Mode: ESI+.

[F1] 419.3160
85.1010 = 0.829 C6H13+, 127.1480 = 0.131 C9H19+, 129.9666 = 0.030, 149.0231 = 1.000 C8H5O3+, 152.9150 = 0.029, 167.0339 = 0.116 C8H7O4+, 275.1650 = 0.042, 293.1747 = 0.147 C17H25O4+, 373.0357 = 0.033
Result: Likely Diisononyl phthalate, CC(C)CCCCCCOC(=O)c1ccccc1C(=O)OCCCCCCC(C)C or a close isomer (C26H42O4, [M+H]+). Elutes at 639 s.
Ranked candidates for C26H42O4 [M+H]+: Diisononyl phthalate, CC(C)CCCCCCOC(=O)c1ccccc1C(=O)OCCCCCCC(C)C, p=0.37 | Bis(3,5,5-trimethylhexyl) phthalate, CC(CCOC(=O)c1ccccc1C(=O)OCCC(C)CC(C)(C)C)CC(C)(C)C, p=0.08 | not listed, p=0.55

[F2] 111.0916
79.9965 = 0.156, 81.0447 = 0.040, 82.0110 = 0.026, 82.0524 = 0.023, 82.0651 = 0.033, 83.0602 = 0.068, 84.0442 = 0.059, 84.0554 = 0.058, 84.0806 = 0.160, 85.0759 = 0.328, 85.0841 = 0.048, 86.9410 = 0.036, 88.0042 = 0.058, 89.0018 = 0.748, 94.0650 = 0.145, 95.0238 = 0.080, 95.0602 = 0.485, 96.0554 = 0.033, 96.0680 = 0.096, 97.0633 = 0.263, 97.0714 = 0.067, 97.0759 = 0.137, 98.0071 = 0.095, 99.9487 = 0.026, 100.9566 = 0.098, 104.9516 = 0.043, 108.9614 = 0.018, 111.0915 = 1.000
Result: Best ion formula, uncertain: C6H11N2+. Elutes at 629 s.

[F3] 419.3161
85.1010 = 0.637 C6H13+, 100.9246 = 0.028, 111.0455 = 0.028, 124.1210 = 0.025, 127.1480 = 0.078 C9H19+, 135.1199 = 0.026, 149.0232 = 1.000 C8H5O3+, 167.0337 = 0.141 C8H7O4+, 275.1647 = 0.071 C17H23O3+, 293.1748 = 0.110 C17H25O4+, 315.9094 = 0.025, 335.3470 = 0.031, 361.7857 = 0.025
Result: Likely Diisononyl phthalate, CC(C)CCCCCCOC(=O)c1ccccc1C(=O)OCCCCCCC(C)C or a close isomer (C26H42O4, [M+H]+). Elutes at 644 s.
Ranked candidates for C26H42O4 [M+H]+: Diisononyl phthalate, CC(C)CCCCCCOC(=O)c1ccccc1C(=O)OCCCCCCC(C)C, p=0.37 | Bis(3,5,5-trimethylhexyl) phthalate, CC(CCOC(=O)c1ccccc1C(=O)OCCC(C)CC(C)(C)C)CC(C)(C)C, p=0.08 | not listed, p=0.55

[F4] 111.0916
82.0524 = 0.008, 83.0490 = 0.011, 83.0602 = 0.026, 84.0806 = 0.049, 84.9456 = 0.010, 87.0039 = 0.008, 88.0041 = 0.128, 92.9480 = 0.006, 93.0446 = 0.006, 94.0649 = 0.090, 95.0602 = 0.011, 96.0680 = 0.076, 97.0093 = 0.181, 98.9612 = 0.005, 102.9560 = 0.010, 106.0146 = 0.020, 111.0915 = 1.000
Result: The ion is C6H11N2+. Elutes at 642 s.

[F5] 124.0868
78.0337 = 0.006, 80.0493 = 0.051 C5H6N+, 81.0446 = 0.057 C4H5N2+, 82.0524 = 0.008, 82.0650 = 0.009, 83.0602 = 0.316 C4H7N2+, 95.0602 = 0.009, 96.0442 = 0.137, 96.0681 = 0.008, 97.0397 = 0.005, 97.0759 = 0.047 C5H9N2+, 107.0602 = 0.099 C6H7N2+, 112.0391 = 0.143, 124.0867 = 1.000 C6H10N3+ precursor
Result: The ion is C6H10N3+. A better scan would help confirm this. Elutes at 640 s.

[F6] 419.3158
85.1010 = 0.778 C6H13+, 116.0807 = 0.028, 127.1479 = 0.102 C9H19+, 149.0231 = 1.000 C8H5O3+, 167.0337 = 0.104 C8H7O4+, 189.1332 = 0.025, 205.9516 = 0.027, 263.0839 = 0.025, 275.1641 = 0.030, 275.7954 = 0.027, 293.1750 = 0.134 C17H25O4+
Result: Likely Diisononyl phthalate, CC(C)CCCCCCOC(=O)c1ccccc1C(=O)OCCCCCCC(C)C or a close isomer (C26H42O4, [M+H]+). Elutes at 631 s.
Ranked candidates for C26H42O4 [M+H]+: Diisononyl phthalate, CC(C)CCCCCCOC(=O)c1ccccc1C(=O)OCCCCCCC(C)C, p=0.36 | Bis(3,5,5-trimethylhexyl) phthalate, CC(CCOC(=O)c1ccccc1C(=O)OCCC(C)CC(C)(C)C)CC(C)(C)C, p=0.08 | not listed, p=0.56

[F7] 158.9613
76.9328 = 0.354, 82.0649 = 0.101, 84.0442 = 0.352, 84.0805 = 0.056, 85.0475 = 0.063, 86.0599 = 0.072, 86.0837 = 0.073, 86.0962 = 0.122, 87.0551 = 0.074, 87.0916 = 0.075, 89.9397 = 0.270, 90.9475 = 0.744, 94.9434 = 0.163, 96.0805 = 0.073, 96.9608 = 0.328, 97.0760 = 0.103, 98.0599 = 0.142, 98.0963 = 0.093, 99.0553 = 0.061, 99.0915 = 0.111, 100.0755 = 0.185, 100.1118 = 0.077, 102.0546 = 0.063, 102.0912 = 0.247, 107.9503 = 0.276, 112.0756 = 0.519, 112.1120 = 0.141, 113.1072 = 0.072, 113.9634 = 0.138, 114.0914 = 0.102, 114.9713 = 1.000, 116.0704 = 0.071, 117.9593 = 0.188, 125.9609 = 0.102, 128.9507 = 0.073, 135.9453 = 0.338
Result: Reads as iron adduct ion (FeC3H5NO3+). Elutes at 636 s.

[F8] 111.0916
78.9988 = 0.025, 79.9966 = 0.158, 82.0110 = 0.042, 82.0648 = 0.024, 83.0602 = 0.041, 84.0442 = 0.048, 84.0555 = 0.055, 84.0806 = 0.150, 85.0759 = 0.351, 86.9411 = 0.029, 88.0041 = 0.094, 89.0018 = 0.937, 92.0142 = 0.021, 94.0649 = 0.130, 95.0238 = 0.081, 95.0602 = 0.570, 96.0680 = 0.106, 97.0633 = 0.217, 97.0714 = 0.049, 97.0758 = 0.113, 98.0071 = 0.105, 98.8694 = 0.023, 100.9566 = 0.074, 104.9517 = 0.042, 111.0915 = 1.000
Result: Best ion formula, uncertain: C6H11N2+. Elutes at 638 s.

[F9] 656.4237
86.0963 = 0.071 C5H12N+, 100.1118 = 1.000 C6H14N+, 101.1152 = 0.272, 146.1173 = 0.031, 153.1272 = 0.598 C10H17O+, 154.1306 = 0.292, 155.1336 = 0.022, 159.0764 = 0.046 C6H11N2O3+, 177.0869 = 0.030, 184.1695 = 0.095 C11H22NO+, 185.1730 = 0.021, 196.1697 = 0.022, 238.2157 = 0.035, 242.1947 = 0.024, 245.1499 = 0.021, 252.2323 = 0.573 C16H30NO+, 253.2356 = 0.543, 254.2390 = 0.121, 270.2427 = 0.021, 271.2445 = 0.023, 280.2274 = 0.667 C17H30NO2+, 281.2306 = 0.776, 282.2334 = 0.226, 298.2380 = 0.152 C17H32NO3+, 299.2414 = 0.162, 300.2442 = 0.050, 347.0518 = 0.021, 355.2594 = 0.040, 356.2624 = 0.079, 366.3201 = 0.024, 428.3126 = 0.036, 429.3155 = 0.028, 430.3187 = 0.032, 457.3101 = 0.021, 489.2117 = 0.025, 508.3212 = 0.022
Result: [M+H]+ of C32H57N5O9; a weak lead is Globomycin, CCCCCCC1OC(=O)CN=C(O)C(C(C)O)N=C(O)C(CO)N=C(O)C(C(C)CC)N=C(O)C(CC(C)C)N(C)C(=O)C1C or something close to it. Elutes at 637 s.
Ranked candidates for C32H57N5O9 [M+H]+: Globomycin, CCCCCCC1OC(=O)CN=C(O)C(C(C)O)N=C(O)C(CO)N=C(O)C(C(C)CC)N=C(O)C(CC(C)C)N(C)C(=O)C1C, p=0.27 | not listed, p=0.73

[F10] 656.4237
86.0964 = 0.106 C5H12N+, 100.1120 = 0.976 C6H14N+, 101.1154 = 0.144, 144.1017 = 0.022, 146.1175 = 0.069 C7H16NO2+, 153.1273 = 0.705 C10H17O+, 154.1307 = 0.187, 154.1589 = 0.021, 159.0763 = 0.041 C6H11N2O3+, 177.0869 = 0.030, 184.1696 = 0.086 C11H22NO+, 185.1728 = 0.029, 196.1696 = 0.028, 213.1965 = 0.022, 238.2166 = 0.038, 239.2198 = 0.020, 241.1910 = 0.030, 252.2322 = 0.770 C16H30NO+, 253.2355 = 0.397, 257.1496 = 0.020, 266.2114 = 0.021, 270.2429 = 0.049 C16H32NO2+, 271.2462 = 0.025, 280.2272 = 1.000 C17H30NO2+, 281.2305 = 0.593, 284.1612 = 0.022, 298.2378 = 0.225 C17H32NO3+, 299.2411 = 0.153, 327.2643 = 0.029, 328.2676 = 0.020, 355.2593 = 0.075 C19H35N2O4+, 356.2625 = 0.047, 428.3117 = 0.021, 429.3149 = 0.029, 457.3096 = 0.027, 508.3204 = 0.022
Result: [M+H]+ of C32H57N5O9; a weak lead is Globomycin, CCCCCCC1OC(=O)CN=C(O)C(C(C)O)N=C(O)C(CO)N=C(O)C(C(C)CC)N=C(O)C(CC(C)C)N(C)C(=O)C1C or something close to it. Elutes at 636 s.
Ranked candidates for C32H57N5O9 [M+H]+: Globomycin, CCCCCCC1OC(=O)CN=C(O)C(C(C)O)N=C(O)C(CO)N=C(O)C(C(C)CC)N=C(O)C(CC(C)C)N(C)C(=O)C1C, p=0.27 | not listed, p=0.73

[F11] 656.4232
75.0634 = 0.024, 76.0392 = 0.024, 81.0698 = 0.023, 83.0854 = 0.345 C6H11+, 84.0443 = 0.060 C4H6NO+, 84.0888 = 0.078, 85.0477 = 0.013, 86.0963 = 0.354 C5H12N+, 87.0996 = 0.087, 93.0698 = 0.017, 95.0854 = 0.025, 97.0648 = 0.031, 97.1010 = 0.017, 98.0600 = 0.013, 98.0962 = 0.029, 100.1120 = 1.000 C6H14N+, 101.1153 = 0.243, 102.0549 = 0.016, 102.1187 = 0.015, 111.0804 = 0.015, 116.0704 = 0.041 C5H10NO2+, 125.0708 = 0.030, 126.0740 = 0.013, 143.0818 = 0.024, 144.1019 = 0.015, 153.1273 = 0.539 C10H17O+, 154.1307 = 0.290, 154.1590 = 0.029, 155.1335 = 0.035, 159.0764 = 0.021, 160.0796 = 0.013, 167.1432 = 0.017, 168.1464 = 0.014, 171.0763 = 0.017, 187.0709 = 0.017, 561.2134 = 0.014
Result: Best ion formula, uncertain: C32H58N5O9+. Likely class: Peptidomimetics. Elutes at 631 s.

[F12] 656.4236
83.0855 = 0.020, 86.0964 = 0.089 C5H12N+, 100.1120 = 0.974 C6H14N+, 101.1154 = 0.121, 144.1020 = 0.018, 146.1175 = 0.065 C7H16NO2+, 153.1273 = 0.681 C10H17O+, 154.1307 = 0.150, 159.0765 = 0.054 C6H11N2O3+, 177.0870 = 0.031, 184.1696 = 0.057 C11H22NO+, 196.1700 = 0.021, 228.0980 = 0.022, 238.2165 = 0.020, 241.1908 = 0.028, 245.1496 = 0.023, 252.2322 = 0.729 C16H30NO+, 253.2356 = 0.349, 257.1504 = 0.024, 269.1857 = 0.024, 270.2427 = 0.050 C16H32NO2+, 271.2466 = 0.029, 280.2273 = 1.000 C17H30NO2+, 281.2306 = 0.495, 284.1605 = 0.022, 298.2376 = 0.219 C17H32NO3+, 299.2412 = 0.129, 327.2642 = 0.021, 355.2591 = 0.061 C19H35N2O4+, 356.2623 = 0.055, 366.3195 = 0.019, 398.2280 = 0.020, 428.3111 = 0.021, 429.3157 = 0.026, 456.3068 = 0.018, 507.3184 = 0.021
Result: [M+H]+ of C32H57N5O9; a weak lead is Globomycin, CCCCCCC1OC(=O)CN=C(O)C(C(C)O)N=C(O)C(CO)N=C(O)C(C(C)CC)N=C(O)C(CC(C)C)N(C)C(=O)C1C or something close to it. Elutes at 641 s.
Ranked candidates for C32H57N5O9 [M+H]+: Globomycin, CCCCCCC1OC(=O)CN=C(O)C(C(C)O)N=C(O)C(CO)N=C(O)C(C(C)CC)N=C(O)C(CC(C)C)N(C)C(=O)C1C, p=0.27 | not listed, p=0.73

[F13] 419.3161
85.1010 = 0.715 C6H13+, 127.1478 = 0.099 C9H19+, 149.0231 = 1.000 C8H5O3+, 167.0338 = 0.161 C8H7O4+, 290.9157 = 0.026, 293.1750 = 0.165 C17H25O4+, 308.0194 = 0.027, 310.0016 = 0.024, 324.2990 = 0.026, 346.0517 = 0.027, 390.7273 = 0.027
Result: Ion C26H43O4+, likely [M+H]+ of C26H42O4; structure open. Elutes at 635 s.
Ranked candidates for C26H42O4 [M+H]+: Diisononyl phthalate, CC(C)CCCCCCOC(=O)c1ccccc1C(=O)OCCCCCCC(C)C, p=0.30 | Bis(3,5,5-trimethylhexyl) phthalate, CC(CCOC(=O)c1ccccc1C(=O)OCCC(C)CC(C)(C)C)CC(C)(C)C, p=0.06 | Dinonyl phthalate, CCCCCCCCCOC(=O)c1ccccc1C(=O)OCCCCCCCCC, p=0.05 | not listed, p=0.59

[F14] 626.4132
148.0980 = 0.054, 148.1869 = 0.056, 149.1048 = 0.046, 167.1658 = 0.044, 207.0491 = 0.040, 247.1581 = 0.041, 280.2274 = 1.000 C17H30NO2+, 298.2380 = 0.507 C17H32NO3+, 298.8385 = 0.038, 355.2590 = 0.195 C19H35N2O4+, 426.2969 = 0.217, 513.3281 = 0.102 C25H45N4O7+, 608.3995 = 0.076 C31H54N5O7+, 626.4127 = 0.455 C31H56N5O8+ precursor
Result: Ion C31H56N5O8+, likely [M+H]+ of C31H55N5O8; structure open. A better scan would help confirm this. Elutes at 636 s.

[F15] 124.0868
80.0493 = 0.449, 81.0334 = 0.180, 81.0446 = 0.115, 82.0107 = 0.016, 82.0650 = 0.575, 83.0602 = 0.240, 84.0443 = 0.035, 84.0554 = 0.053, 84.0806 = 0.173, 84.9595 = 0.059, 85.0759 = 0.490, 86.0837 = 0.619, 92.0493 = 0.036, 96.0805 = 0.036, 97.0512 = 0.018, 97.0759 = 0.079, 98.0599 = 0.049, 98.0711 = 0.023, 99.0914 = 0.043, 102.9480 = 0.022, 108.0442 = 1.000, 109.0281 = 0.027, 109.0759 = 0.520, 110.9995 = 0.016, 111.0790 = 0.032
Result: The ion is C6H10N3+. Elutes at 632 s.

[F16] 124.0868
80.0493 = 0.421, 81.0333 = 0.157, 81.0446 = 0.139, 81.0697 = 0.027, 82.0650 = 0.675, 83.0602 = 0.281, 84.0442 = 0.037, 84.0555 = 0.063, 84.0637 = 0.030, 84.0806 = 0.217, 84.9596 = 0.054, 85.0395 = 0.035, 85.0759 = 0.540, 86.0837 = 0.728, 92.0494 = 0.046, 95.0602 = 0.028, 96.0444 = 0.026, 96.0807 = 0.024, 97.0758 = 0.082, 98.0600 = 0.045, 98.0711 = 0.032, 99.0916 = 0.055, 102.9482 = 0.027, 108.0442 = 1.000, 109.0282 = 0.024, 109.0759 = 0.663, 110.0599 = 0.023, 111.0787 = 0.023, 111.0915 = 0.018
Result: The ion is C6H10N3+. Elutes at 640 s.

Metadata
Instrument: Orbitrap Fusion
Run details: material: globomycin standard; run type: standard; method: positive mode, Orbitrap Fusion
Data set: Globomycin standard mass spectrums positive and negative mode MS and MS/MS
